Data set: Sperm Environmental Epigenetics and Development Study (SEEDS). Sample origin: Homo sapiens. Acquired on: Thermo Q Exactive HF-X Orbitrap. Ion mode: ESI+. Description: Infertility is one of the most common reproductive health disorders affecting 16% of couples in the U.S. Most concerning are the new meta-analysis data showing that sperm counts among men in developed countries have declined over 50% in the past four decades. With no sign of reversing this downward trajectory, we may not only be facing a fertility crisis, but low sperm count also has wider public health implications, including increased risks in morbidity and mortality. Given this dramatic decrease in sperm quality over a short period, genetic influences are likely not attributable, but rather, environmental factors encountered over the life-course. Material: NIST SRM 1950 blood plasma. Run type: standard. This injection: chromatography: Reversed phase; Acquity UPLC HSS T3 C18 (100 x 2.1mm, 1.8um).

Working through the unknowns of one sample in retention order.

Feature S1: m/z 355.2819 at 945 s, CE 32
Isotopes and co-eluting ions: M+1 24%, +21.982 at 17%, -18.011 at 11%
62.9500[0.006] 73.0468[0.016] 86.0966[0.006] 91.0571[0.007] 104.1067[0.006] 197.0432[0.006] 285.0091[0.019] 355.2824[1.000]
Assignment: Likely siloxane background ion. Confidence 0.95.

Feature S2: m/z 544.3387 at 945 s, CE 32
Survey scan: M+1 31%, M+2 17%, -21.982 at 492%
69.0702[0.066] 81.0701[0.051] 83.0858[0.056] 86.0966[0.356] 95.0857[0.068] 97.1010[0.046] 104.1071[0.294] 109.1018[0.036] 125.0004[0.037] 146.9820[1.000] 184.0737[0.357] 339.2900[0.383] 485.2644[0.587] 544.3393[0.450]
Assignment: Probably LPC 18:1, C26H52NO7P, as [M+Na]+. Confidence 0.80.
Assigned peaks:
- 544.3393 = C26H52NNaO7P+ (precursor)
- 485.2644 = C23H43NaO7P+
- 339.2900 = C21H39O3+
- 146.9820 = C2H5NaO4P+
- 104.1071 = C5H14NO+
- 97.1010 = C7H13+
- 95.0857 = C7H11+
- 86.0966 = C5H12N+
- 83.0858 = C6H11+
- 81.0701 = C6H9+
- 69.0702 = C5H9+

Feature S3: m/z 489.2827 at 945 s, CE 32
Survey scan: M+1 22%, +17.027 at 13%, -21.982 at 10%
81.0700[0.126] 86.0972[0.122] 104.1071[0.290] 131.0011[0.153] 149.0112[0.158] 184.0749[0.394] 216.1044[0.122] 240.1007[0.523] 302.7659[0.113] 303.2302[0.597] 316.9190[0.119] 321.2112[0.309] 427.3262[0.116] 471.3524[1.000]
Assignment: Low-mass fragments fit 104.1071 C5H14NO+, 81.0700 C6H9+. Possible markers: 104.1071 (choline). No confident formula. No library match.
